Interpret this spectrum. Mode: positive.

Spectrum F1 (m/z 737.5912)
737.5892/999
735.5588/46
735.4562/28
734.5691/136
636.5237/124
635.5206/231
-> Ion formula probably C42H82NaO8+. tR 8.7 min.

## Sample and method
Acquired on: maXis
Study design: Synthetic mixtures of acyl esters were made by esterification with fatty acids of different chain lengths and analysed by LC-MS/MS to create reference MS/MS spectra. These spectra support reverse metabolomics searches of public data. No biological comparison is designed.
Sample: material: synthetic acyl ester mixture with fatty acid C5:0; run type: standard; method: LC-MS/MS, maXis Q-ToF, positive mode
Title: Synthetic mixtures of acyl esters
